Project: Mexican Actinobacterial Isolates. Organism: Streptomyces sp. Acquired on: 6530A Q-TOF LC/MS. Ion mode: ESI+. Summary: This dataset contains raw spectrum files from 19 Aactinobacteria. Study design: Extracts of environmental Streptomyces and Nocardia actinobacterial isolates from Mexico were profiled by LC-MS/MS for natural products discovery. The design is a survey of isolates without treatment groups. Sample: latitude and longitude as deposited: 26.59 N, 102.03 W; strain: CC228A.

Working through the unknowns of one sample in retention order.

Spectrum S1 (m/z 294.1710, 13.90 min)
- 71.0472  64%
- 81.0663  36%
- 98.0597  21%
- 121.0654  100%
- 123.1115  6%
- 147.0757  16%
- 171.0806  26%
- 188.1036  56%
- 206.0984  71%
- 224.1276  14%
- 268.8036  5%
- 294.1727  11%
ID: Ion formula probably C16H24NO4+.
Peaks:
- m/z 98.0597 C5H8NO+
- m/z 121.0654 C8H9O+
- m/z 206.0984 C15H12N+ (CH12O4 lost)
- m/z 224.1276 C12H18NO3+ (C4H6O lost)
- m/z 294.1727 precursor

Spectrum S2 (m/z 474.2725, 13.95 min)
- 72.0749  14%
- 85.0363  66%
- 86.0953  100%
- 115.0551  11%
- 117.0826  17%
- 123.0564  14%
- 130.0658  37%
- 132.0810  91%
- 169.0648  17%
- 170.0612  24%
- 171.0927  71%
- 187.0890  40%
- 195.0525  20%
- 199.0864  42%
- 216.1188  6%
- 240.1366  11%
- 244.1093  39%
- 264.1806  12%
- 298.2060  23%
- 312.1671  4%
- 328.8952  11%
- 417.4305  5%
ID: C24H36N5O5+; most likely C24H35N5O5 as [M+H]+. No structure assigned. Likely class: Polypeptides. A better scan would help confirm this.
Peaks:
- m/z 86.0953 C5H12N+
- m/z 115.0551 C9H7+
- m/z 123.0564 C6H7N2O+
- m/z 130.0658 C9H8N+
- m/z 132.0810 C9H10N+
- m/z 169.0648 C12H9O+
- m/z 170.0612 C11H8NO+
- m/z 171.0927 C11H11N2+
- m/z 195.0525 C7H7N4O3+
- m/z 199.0864 C12H11N2O+
- m/z 244.1093 C13H14N3O2+
- m/z 312.1671 C13H22N5O4+
Candidates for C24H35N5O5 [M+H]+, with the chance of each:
- CC(C)CC(NC(=O)C(Cc1c[nH]c2ccccc12)NC(=O)CN)C(=O)NC(C(=O)O)C(C)C (in silico) (0.09)
- CCC(C)C(NC(=O)C(Cc1c[nH]c2ccccc12)NC(=O)CN)C(=O)NC(C(=O)O)C(C)C (in silico) (0.03)
- other (0.88)

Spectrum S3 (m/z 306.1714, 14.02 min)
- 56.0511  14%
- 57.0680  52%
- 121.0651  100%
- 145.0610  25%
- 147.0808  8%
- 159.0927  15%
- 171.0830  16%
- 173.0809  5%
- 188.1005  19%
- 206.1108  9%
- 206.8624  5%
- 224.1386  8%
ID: Ion formula probably C17H24NO4+. A better scan would help confirm this.
Peaks:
- m/z 56.0511 C3H6N+
- m/z 57.0680 C4H9+
- m/z 121.0651 C8H9O+
- m/z 147.0808 C10H11O+
- m/z 173.0809 C8H13O4+

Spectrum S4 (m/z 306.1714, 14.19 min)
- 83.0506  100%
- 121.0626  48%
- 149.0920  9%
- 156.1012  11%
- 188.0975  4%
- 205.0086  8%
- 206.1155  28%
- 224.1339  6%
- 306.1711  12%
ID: Ion formula probably C17H24NO4+.
Peaks:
- m/z 83.0506 C5H7O+
- m/z 156.1012 C8H14NO2+
- m/z 206.1155 C12H16NO2+
- m/z 306.1711 precursor

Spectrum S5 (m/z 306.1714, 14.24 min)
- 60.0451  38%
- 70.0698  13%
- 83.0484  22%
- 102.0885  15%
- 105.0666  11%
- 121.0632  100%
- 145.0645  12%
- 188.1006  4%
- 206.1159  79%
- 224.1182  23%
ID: Ion formula probably C17H24NO4+.
Peaks:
- m/z 60.0451 C2H6NO+
- m/z 83.0484 C5H7O+
- m/z 121.0632 C8H9O+
- m/z 145.0645 C10H9O+
- m/z 206.1159 C12H16NO2+

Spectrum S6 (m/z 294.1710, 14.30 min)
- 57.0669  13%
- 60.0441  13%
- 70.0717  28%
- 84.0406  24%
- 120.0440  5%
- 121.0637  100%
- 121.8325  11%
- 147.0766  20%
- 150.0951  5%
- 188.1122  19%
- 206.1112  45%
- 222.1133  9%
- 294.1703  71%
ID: Ion formula probably C16H24NO4+.
Peaks:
- m/z 60.0441 C2H6NO+
- m/z 120.0440 C7H6NO+
- m/z 121.0637 C8H9O+
- m/z 222.1133 C12H16NO3+ (C4H8O lost)
- m/z 294.1703 precursor

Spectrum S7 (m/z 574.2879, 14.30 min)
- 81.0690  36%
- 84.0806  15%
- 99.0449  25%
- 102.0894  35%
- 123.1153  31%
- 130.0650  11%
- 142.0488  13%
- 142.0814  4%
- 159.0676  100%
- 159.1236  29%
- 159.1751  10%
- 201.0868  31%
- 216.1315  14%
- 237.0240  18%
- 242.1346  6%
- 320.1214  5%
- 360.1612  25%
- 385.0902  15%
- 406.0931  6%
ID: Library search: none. No formula scored well. Small ions: 159.1751 C10H23O+, 84.0806 C5H10N+. Possible markers: 84.0806 (lysine or pipecolate immonium).

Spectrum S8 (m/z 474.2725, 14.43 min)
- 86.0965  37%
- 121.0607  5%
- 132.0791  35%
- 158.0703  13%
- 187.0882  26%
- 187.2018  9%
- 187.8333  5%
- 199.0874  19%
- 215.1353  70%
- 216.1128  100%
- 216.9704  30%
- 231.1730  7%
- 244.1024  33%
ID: Ion formula probably C24H36N5O5+.
Peaks:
- m/z 86.0965 C5H12N+
- m/z 121.0607 C3H9N2O3+
- m/z 132.0791 C9H10N+
- m/z 158.0703 C9H8N3+
- m/z 187.0882 C11H11N2O+
- m/z 199.0874 C12H11N2O+
- m/z 216.1128 C12H14N3O+
- m/z 244.1024 C8H14N5O4+

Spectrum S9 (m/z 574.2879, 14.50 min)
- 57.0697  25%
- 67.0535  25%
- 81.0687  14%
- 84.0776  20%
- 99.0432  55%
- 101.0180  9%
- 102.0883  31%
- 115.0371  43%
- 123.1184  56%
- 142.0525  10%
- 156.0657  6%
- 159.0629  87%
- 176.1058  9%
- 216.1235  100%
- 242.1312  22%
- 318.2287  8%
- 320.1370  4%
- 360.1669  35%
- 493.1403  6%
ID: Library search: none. No formula scored well. Small ions: 123.1184 C9H15+, 57.0697 C4H9+.

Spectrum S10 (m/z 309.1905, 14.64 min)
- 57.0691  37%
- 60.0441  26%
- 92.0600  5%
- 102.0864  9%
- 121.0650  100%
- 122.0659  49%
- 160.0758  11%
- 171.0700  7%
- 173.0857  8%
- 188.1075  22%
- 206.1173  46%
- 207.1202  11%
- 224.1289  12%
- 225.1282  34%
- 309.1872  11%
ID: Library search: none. No formula scored well. Small ions: 60.0441 C2H6NO+, 57.0691 C4H9+.

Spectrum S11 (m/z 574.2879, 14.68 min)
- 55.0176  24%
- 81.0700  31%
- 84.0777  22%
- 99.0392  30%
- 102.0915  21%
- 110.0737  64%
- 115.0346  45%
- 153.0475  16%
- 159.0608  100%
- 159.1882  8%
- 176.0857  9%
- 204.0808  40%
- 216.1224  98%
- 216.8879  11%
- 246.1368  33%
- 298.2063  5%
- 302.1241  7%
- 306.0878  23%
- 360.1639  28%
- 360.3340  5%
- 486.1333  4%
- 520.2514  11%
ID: Ion formula probably C27H44NO12+. A better scan would help confirm this.
Peaks:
- m/z 55.0176 C3H3O+
- m/z 81.0700 C6H9+
- m/z 102.0915 C5H12NO+
- m/z 204.0808 C15H10N+
- m/z 216.1224 C10H18NO4+
- m/z 302.1241 C13H20NO7+
- m/z 360.1639 C16H26NO8+
- m/z 520.2514 C27H38NO9+ (3 H2O lost)

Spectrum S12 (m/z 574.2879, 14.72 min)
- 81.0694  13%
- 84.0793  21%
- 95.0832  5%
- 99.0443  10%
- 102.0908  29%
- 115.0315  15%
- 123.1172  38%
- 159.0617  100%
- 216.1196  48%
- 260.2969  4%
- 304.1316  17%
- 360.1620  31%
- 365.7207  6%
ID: Ion formula probably C27H44NO12+. Much of the strong signal is not assigned to this ion.

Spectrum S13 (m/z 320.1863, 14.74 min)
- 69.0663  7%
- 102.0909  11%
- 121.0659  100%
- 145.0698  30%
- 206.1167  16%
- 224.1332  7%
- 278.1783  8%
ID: Ion formula probably C18H26NO4+.
Peaks:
- m/z 102.0909 C5H12NO+
- m/z 121.0659 C8H9O+
- m/z 206.1167 C12H16NO2+
- m/z 278.1783 C16H24NO3+ (C2H2O lost)

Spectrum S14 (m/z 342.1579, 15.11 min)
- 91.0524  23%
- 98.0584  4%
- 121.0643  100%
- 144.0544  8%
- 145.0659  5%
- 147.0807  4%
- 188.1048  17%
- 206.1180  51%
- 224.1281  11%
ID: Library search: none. No formula scored well.

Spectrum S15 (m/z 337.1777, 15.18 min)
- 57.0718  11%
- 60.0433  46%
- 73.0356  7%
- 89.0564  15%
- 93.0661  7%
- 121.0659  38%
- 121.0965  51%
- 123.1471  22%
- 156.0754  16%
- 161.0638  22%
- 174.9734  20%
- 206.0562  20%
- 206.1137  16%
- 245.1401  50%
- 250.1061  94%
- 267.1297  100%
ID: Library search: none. No formula scored well. Small ions: 60.0433 C2H6NO+, 57.0718 C4H9+.

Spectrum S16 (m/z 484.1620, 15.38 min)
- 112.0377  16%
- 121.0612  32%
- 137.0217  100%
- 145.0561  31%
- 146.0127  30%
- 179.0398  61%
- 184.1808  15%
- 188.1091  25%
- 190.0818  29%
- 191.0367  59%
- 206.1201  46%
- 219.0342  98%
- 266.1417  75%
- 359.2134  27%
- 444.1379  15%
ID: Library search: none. Candidate ion formulas, none certain: C23H31KN3O4S+ (100% of fragment height). If right, neutral C23H31N3O4S, [M+K]+. Assuming C23H31KN3O4S+: fragment formulas: 444.1379 C20H27KN3O4S+, 359.2134 C21H31N2OS+, 191.0367 C7H11O4S+, 190.0818 C6H12N3O4+, 184.1808 C10H22N3+, 146.0127 C5H5KN3+, 121.0612 C3H9N2O3+, 112.0377 C5H6NO2+.

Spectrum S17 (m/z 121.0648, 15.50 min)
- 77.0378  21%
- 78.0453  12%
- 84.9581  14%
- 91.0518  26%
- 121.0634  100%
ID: Ion formula C8H9O+; adduct and structure open.

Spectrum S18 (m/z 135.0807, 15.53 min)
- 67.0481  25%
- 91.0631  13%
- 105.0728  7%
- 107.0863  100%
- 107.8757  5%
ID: C9H11O+; most likely C9H10O as [M+H]+. No structure assigned.
Peaks:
- m/z 107.0863 C8H11+ (CO lost)
Candidates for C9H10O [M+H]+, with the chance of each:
- 2-but-1-en-3-yn-2-ylpent-2-enal, C#CC(=C)C(C=O)=CCC (0.37)
- 2,4-Dimethylbenzaldehyde, Cc1ccc(C=O)c(C)c1 (0.07)
- 3-ethylidenebicyclo[2.2.1]hept-5-en-2-one, CC=C1C(=O)C2C=CC1C2 (0.05)
- other (0.51)

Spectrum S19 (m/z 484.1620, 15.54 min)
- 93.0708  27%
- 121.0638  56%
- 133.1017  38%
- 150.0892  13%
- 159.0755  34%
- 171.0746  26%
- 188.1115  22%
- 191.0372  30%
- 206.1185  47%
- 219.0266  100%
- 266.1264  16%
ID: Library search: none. No formula scored well. Small ions: 93.0708 C7H9+.

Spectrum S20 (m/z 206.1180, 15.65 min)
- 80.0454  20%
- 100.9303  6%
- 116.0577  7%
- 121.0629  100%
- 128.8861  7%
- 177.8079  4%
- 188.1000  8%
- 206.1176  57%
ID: Ion formula C12H16NO2+; adduct and structure open. A better scan would help confirm this. Much of the strong signal is not assigned to this ion.

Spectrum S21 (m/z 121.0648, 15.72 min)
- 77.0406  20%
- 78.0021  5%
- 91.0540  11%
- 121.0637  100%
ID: Ion formula probably C8H9O+.

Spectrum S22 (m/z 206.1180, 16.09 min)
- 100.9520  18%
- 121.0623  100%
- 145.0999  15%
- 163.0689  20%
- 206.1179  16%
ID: Ion formula probably C12H16NO2+. Another ion of the same compound would help confirm this. Much of the strong signal is not assigned to this ion.
